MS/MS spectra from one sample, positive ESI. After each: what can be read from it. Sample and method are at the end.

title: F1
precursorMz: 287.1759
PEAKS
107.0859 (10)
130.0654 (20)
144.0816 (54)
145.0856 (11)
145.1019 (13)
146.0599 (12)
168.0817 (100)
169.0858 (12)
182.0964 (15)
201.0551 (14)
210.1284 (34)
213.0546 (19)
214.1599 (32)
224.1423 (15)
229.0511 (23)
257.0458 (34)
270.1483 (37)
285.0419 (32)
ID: Likely formula C17H22N2O2 ([M+H]+, ion C17H23N2O2+). This scan alone may not settle the call. Confidence 0.89. Observed at 4.0 min.
Peak assignments: 214.1599: C15H20N+ (C2H3NO2 lost); 210.1284: C15H16N+ (C2H7NO2 lost); 182.0964: C13H12N+ (C4H11NO2 lost); 168.0817: C12H10N+ (C5H13NO2 lost); 146.0599: C9H8NO+ (C8H15NO lost); 145.1019: C11H13+ (C6H10N2O2 lost); 144.0816: C10H10N+ (C7H13NO2 lost); 130.0654: C9H8N+ (C8H15NO2 lost); 107.0859: C8H11+ (C9H12N2O2 lost)
Structure candidates for C17H22N2O2 [M+H]+, most likely first: CCCCCC1NC(C(=O)O)Cc2c1[nH]c1ccccc21: 31%; not listed: 69%

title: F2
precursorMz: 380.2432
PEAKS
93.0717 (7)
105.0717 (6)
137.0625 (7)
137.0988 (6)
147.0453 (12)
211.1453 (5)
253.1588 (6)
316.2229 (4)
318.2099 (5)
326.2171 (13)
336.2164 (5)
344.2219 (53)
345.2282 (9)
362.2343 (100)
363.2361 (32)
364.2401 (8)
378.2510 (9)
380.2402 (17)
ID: Likely formula C21H33NO5 ([M+H]+, ion C21H34NO5+). Confidence 0.84. Observed at 4.0 min.
Peak assignments: 380.2402: C21H34NO5+ precursor; 362.2343: C21H32NO4+ (H2O lost); 253.1588: C18H21O+ (C3H13NO4 lost); 147.0453: C9H7O2+

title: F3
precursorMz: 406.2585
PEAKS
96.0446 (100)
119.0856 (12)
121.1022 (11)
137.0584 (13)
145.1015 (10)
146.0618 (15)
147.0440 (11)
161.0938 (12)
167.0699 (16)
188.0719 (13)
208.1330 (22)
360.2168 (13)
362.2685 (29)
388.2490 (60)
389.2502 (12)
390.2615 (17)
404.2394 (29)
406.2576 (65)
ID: Neutral losses: H2O to 388.2490, CO2 to 362.2685, C2H6O to 360.2168. Fragments with one fitting formula: 145.1015 C11H13+, 119.0856 C9H11+, 96.0446 C5H6NO+. No confident formula. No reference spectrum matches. Observed at 4.0 min.

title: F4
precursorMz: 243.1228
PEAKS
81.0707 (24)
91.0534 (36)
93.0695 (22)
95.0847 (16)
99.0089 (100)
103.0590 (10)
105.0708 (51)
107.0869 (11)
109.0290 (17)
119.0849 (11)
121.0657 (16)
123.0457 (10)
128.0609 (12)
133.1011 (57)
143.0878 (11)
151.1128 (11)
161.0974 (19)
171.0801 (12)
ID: Best ion formula, uncertain: C12H19O5+. Confidence 0.79. Observed at 4.0 min.
Peak assignments: 171.0801: C12H11O+ (H8O4 lost); 161.0974: C11H13O+ (CH6O4 lost); 151.1128: C10H15O+ (C2H4O4 lost); 133.1011: C10H13+ (C2H6O5 lost); 121.0657: C8H9O+ (C4H10O4 lost); 119.0849: C9H11+ (C3H8O5 lost); 109.0290: C6H5O2+ (C6H14O3 lost); 105.0708: C8H9+ (C4H10O5 lost); 99.0089: C4H3O3+ (C8H16O2 lost); 93.0695: C7H9+ (C5H10O5 lost); 81.0707: C6H9+ (C6H10O5 lost)

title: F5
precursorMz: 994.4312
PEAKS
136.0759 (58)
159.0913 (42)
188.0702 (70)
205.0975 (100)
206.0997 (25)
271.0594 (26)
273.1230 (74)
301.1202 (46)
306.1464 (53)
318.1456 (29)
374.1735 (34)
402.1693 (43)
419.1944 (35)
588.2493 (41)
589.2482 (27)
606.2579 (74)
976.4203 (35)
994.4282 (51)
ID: Fragments with one fitting formula: 136.0759 C8H10NO+. Often a marker: 136.0759 (tyrosine immonium); isomers are possible. No confident formula. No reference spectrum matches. Observed at 4.0 min.

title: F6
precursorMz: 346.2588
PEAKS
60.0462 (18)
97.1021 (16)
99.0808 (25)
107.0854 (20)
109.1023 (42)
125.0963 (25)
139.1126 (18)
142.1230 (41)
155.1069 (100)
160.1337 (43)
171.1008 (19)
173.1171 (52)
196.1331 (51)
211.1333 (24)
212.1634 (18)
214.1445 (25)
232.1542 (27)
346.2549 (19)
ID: Likely formula C18H35NO5 ([M+H]+, ion C18H36NO5+). Confidence 0.83. Observed at 4.1 min.
Peak assignments: 232.1542: C11H22NO4+ (C7H14O lost); 214.1445: C11H20NO3+ (C7H16O2 lost); 173.1171: C9H17O3+ (C9H19NO2 lost); 160.1337: C8H18NO2+ (C10H18O3 lost); 155.1069: C9H15O2+ (C9H21NO3 lost); 142.1230: C8H16NO+; 139.1126: C9H15O+; 125.0963: C8H13O+; 109.1023: C8H13+; 107.0854: C8H11+; 99.0808: C6H11O+; 97.1021: C7H13+

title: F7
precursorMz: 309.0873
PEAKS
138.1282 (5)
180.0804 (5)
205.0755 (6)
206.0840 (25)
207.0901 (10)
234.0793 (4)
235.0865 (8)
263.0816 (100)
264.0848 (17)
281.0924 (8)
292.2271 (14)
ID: Likely Flazin, O=C(O)c1cc2c([nH]c3ccccc32)c(-c2ccc(CO)o2)n1 (C17H12N2O4, [M+H]+). Class: Harmala alkaloids. Confidence 0.81. Observed at 4.1 min.
Peak assignments: 281.0924: C16H13N2O3+ (CO lost); 263.0816: C16H11N2O2+ (CH2O2 lost); 235.0865: C15H11N2O+ (C2H2O3 lost); 206.0840: C14H10N2+•; 180.0804: C13H10N+ (C4H3NO4 lost)
Structure candidates for C17H12N2O4 [M+H]+, most likely first: Flazin, O=C(O)c1cc2c([nH]c3ccccc32)c(-c2ccc(CO)o2)n1: 81%; not listed: 19%

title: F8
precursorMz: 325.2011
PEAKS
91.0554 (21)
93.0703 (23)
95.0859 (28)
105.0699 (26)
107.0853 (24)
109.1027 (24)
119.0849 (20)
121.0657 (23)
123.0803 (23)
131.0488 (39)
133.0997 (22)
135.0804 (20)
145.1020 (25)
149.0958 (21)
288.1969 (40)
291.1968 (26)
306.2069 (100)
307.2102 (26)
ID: Best ion formula, uncertain: C18H29O5+. Confidence 0.54. Observed at 4.2 min.
Peak assignments: 149.0958: C10H13O+ (C8H16O4 lost); 145.1020: C11H13+ (C7H16O5 lost); 135.0804: C9H11O+ (C9H18O4 lost); 131.0488: C9H7O+ (C9H22O4 lost); 123.0803: C8H11O+; 121.0657: C8H9O+; 119.0849: C9H11+; 107.0853: C8H11+; 105.0699: C8H9+; 95.0859: C7H11+; 93.0703: C7H9+; 91.0554: C7H7+

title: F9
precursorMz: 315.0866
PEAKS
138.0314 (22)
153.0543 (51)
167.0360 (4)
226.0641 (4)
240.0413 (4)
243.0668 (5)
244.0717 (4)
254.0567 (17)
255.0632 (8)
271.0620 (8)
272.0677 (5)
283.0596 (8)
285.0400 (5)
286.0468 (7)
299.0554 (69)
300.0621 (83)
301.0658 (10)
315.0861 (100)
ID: Likely formula C17H14O6 ([M+H]+, ion C17H15O6+). Class: Isoflavonoids. Confidence 0.97. Observed at 4.2 min.
Peak assignments: 315.0861: C17H15O6+ precursor; 299.0554: C16H11O6+ (CH4 lost); 285.0400: C15H9O6+ (C2H6 lost); 153.0543: C8H9O3+ (C9H6O3 lost); 138.0314: C7H6O3+•

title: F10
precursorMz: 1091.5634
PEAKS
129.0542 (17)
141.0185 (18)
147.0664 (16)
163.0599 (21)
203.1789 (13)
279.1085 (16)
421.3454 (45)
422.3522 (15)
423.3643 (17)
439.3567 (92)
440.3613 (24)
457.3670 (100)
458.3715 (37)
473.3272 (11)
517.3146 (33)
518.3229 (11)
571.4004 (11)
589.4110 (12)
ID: Ion formula C53H87O23+; adduct and structure open. Observed at 4.2 min.

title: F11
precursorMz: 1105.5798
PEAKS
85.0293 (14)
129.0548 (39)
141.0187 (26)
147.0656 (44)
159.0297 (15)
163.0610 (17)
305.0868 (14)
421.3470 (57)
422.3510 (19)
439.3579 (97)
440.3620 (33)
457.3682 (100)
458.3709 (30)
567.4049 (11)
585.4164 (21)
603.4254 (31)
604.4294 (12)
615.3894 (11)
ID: Tentatively CC1OC(OC2C(OC3C(OC4CCC5(C)C(CCC6(C)C5CC=C5C7CC(C)(CO)CC(OC8OC(C)C(O)C(O)C8O)C7(C)CCC56C)C4(C)CO)OC(C(=O)O)C(O)C3O)OC(CO)C(O)C2O)C(O)C(O)C1O or a related isomer (C54H88O23, [M+H]+). Class: Prenol lipids. Confidence 0.52. Observed at 4.3 min.
Peak assignments: 615.3894: C36H55O8+; 457.3682: C30H49O3+; 439.3579: C30H47O2+; 421.3470: C30H45O+; 305.0868: C12H17O9+; 163.0610: C6H11O5+; 159.0297: C6H7O5+; 147.0656: C6H11O4+; 141.0187: C6H5O4+; 129.0548: C6H9O3+; 85.0293: C4H5O2+
Structure candidates for C54H88O23 [M+H]+, most likely first: Primulic acid, CC1OC(OC2C(OC3CCC4(C)C(CCC5(C)C4CC=C4C6CC(C)(C)CCC6(CO)C(O)CC45C)C3(C)C)OC(C(=O)O)C(OC3OC(COC4OC(CO)C(O)C(O)C4O)C(O)C(O)C3O)C2O)C(O)C(O)C1O: 8%; CC1OC(OC2C(OC3C(OC4CCC5(C)C(CCC6(C)C5CC=C5C7CC(C)(CO)CC(OC8OC(C)C(O)C(O)C8O)C7(C)CCC56C)C4(C)CO)OC(C(=O)O)C(O)C3O)OC(CO)C(O)C2O)C(O)C(O)C1O: 3%; CC1OC(OC2C(OC3OC(CO)C(O)C(O)C3OC3OC(CO)C(O)C(O)C3O)OC(C(=O)OC3CCC4(C)C(CCC5(C)C4CC=C4C6CC(C)(C)CCC6(CO)C(O)CC45C)C3(C)C)C(O)C2O)C(O)C(O)C1O: 3%; not listed: 86%

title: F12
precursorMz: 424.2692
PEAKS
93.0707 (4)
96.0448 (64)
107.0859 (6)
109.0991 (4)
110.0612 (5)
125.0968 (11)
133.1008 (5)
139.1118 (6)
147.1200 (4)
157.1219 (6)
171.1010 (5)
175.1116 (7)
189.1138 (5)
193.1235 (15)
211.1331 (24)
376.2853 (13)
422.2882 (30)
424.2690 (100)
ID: Fragments with one fitting formula: 139.1118 C9H15O+, 125.0968 C8H13O+, 107.0859 C8H11+, 96.0448 C5H6NO+. No confident formula. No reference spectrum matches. Observed at 4.4 min.

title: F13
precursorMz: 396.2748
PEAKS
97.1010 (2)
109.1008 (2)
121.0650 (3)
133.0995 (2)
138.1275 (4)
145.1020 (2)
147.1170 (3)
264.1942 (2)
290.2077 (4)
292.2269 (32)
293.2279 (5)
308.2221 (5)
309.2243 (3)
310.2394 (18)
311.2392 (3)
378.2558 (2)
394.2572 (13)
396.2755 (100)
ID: Best ion formula, uncertain: C22H38NO5+. Confidence 0.84. Observed at 4.4 min.
Peak assignments: 396.2755: C22H38NO5+ precursor; 310.2394: C18H32NO3+ (C4H6O2 lost); 308.2221: C18H30NO3+ (C4H8O2 lost); 292.2269: C18H30NO2+ (C4H8O3 lost); 147.1170: C11H15+; 145.1020: C11H13+; 138.1275: C9H16N+; 121.0650: C8H9O+; 109.1008: C8H13+; 97.1010: C7H13+
Structure candidates for C22H34O5 [M+NH4]+, most likely first: Pleuromutilin, C=CC1(C)CC(OC(=O)CO)C2(C)C(C)CCC3(CCC(=O)C32)C(C)C1O: 11%; not listed: 89%

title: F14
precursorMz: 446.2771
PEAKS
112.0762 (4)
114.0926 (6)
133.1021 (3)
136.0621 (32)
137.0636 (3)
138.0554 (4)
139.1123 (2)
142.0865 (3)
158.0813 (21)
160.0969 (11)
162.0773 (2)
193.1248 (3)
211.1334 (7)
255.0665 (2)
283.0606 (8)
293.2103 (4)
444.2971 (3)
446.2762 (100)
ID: Fragments with one fitting formula: 160.0969 C7H14NO3+, 158.0813 C7H12NO3+, 142.0865 C7H12NO2+, 139.1123 C9H15O+, 138.0554 C7H8NO2+, 136.0621 C5H6N5+, 112.0762 C6H10NO+. Often a marker: 136.0621 (protonated adenine); isomers are possible. No confident formula. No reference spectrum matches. Observed at 4.4 min.

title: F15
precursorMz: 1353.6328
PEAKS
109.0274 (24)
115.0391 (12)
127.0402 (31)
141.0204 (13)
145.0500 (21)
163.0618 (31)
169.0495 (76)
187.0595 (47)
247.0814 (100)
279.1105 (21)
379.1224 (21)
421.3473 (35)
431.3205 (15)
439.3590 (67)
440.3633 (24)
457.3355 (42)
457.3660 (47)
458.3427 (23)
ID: Fragments with one fitting formula: 145.0500 C6H9O4+, 115.0391 C5H7O3+. No confident formula. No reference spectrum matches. Observed at 4.4 min.

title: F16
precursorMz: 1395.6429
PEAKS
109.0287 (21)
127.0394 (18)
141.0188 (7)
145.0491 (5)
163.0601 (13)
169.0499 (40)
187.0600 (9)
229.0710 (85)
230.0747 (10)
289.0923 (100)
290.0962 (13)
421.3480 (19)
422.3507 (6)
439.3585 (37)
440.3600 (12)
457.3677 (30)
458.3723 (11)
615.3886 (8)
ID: Fragments with one fitting formula: 169.0499 C8H9O4+, 141.0188 C6H5O4+, 127.0394 C6H7O3+, 109.0287 C6H5O2+. No confident formula. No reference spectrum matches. Observed at 4.6 min.

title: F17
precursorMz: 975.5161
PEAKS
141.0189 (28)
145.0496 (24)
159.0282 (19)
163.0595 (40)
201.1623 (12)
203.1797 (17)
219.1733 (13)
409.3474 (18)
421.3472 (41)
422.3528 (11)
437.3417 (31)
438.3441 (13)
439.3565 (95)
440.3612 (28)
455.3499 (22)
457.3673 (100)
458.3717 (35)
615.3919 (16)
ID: Likely formula C48H78O20 ([M+H]+, ion C48H79O20+). Observed at 4.7 min.

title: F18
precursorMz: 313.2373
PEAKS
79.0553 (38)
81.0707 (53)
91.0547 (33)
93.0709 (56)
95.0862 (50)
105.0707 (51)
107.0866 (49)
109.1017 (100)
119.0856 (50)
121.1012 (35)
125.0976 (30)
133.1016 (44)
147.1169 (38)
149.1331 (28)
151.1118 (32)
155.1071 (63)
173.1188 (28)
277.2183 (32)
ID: A weak lead: FA 18:2;O2, C18H32O4, [M+H]+. Confidence 0.59. Observed at 4.8 min.
Peak assignments: 155.1071: C9H15O2+ (C9H18O2 lost); 151.1118: C10H15O+ (C8H18O3 lost); 149.1331: C11H17+ (C7H16O4 lost); 147.1169: C11H15+ (C7H18O4 lost); 133.1016: C10H13+ (C8H20O4 lost); 121.1012: C9H13+ (C9H20O4 lost); 119.0856: C9H11+ (C9H22O4 lost); 109.1017: C8H13+; 107.0866: C8H11+; 105.0707: C8H9+; 95.0862: C7H11+; 93.0709: C7H9+; 91.0547: C7H7+; 81.0707: C6H9+; 79.0553: C6H7+

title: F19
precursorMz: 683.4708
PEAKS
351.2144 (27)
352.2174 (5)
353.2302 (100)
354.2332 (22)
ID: Best ion formula, uncertain: C36H68NaO10+. Confidence 0.52. Observed at 4.8 min.
Peak assignments: 353.2302: C18H34NaO5+; 351.2144: C18H32NaO5+

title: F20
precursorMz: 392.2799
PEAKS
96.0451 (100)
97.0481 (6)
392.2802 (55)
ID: Best ion formula, uncertain: C23H38NO4+. Confidence 0.50. Observed at 4.9 min.
Peak assignments: 392.2802: C23H38NO4+ precursor; 96.0451: C5H6NO+

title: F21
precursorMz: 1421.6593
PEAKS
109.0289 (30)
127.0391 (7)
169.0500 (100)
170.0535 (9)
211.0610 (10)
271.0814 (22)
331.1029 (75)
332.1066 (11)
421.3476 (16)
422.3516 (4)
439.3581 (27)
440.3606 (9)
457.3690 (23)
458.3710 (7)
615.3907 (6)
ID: Fragments with one fitting formula: 169.0500 C8H9O4+, 127.0391 C6H7O3+, 109.0289 C6H5O2+. No confident formula. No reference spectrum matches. Observed at 5.0 min.

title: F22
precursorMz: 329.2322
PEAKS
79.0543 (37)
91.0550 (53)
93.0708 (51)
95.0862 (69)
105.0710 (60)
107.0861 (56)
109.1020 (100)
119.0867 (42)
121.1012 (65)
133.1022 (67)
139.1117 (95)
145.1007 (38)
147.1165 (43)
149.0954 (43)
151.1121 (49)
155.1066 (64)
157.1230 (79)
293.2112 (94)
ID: Likely formula C18H32O5 ([M+H]+, ion C18H33O5+). Confidence 0.80. Observed at 5.0 min.
Peak assignments: 293.2112: C18H29O3+ (2 H2O lost); 157.1230: C9H17O2+ (C9H16O3 lost); 155.1066: C9H15O2+ (C9H18O3 lost); 151.1121: C10H15O+ (C8H18O4 lost); 147.1165: C11H15+ (C7H18O5 lost); 145.1007: C11H13+ (C7H20O5 lost); 139.1117: C9H15O+ (C9H18O4 lost); 133.1022: C10H13+ (C8H20O5 lost); 121.1012: C9H13+; 119.0867: C9H11+; 109.1020: C8H13+; 107.0861: C8H11+; 105.0710: C8H9+; 95.0862: C7H11+; 93.0708: C7H9+; 91.0550: C7H7+; 79.0543: C6H7+

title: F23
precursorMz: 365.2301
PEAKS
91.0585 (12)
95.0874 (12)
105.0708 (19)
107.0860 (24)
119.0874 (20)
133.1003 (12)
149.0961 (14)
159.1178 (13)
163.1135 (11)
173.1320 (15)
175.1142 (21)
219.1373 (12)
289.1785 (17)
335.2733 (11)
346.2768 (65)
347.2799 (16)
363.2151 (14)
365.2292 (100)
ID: Fragments with one fitting formula: 149.0961 C10H13O+, 107.0860 C8H11+. No confident formula. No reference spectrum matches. Observed at 5.0 min.

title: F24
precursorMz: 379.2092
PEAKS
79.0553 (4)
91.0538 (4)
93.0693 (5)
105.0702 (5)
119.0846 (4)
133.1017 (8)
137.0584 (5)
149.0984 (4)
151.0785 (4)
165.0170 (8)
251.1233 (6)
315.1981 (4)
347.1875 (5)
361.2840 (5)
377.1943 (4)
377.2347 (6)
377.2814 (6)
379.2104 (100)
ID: Best ion formula, uncertain: C19H32NaO6+. Observed at 5.0 min.

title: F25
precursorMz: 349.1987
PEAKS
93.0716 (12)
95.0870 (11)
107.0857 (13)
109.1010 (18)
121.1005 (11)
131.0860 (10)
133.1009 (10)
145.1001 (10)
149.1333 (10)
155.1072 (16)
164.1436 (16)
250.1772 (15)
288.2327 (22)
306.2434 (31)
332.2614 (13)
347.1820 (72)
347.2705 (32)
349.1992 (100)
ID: Fragments with one fitting formula: 164.1436 C11H18N+, 155.1072 C9H15O2+, 149.1333 C11H17+, 131.0860 C10H11+, 107.0857 C8H11+. No confident formula. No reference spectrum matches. Observed at 5.1 min.

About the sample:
Source given for the study: Rhinoceros
MS platform: maXis
Preparation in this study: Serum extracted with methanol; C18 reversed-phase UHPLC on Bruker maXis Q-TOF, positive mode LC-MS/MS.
Project: SD Zoo - Rhino serum - 2020
Repository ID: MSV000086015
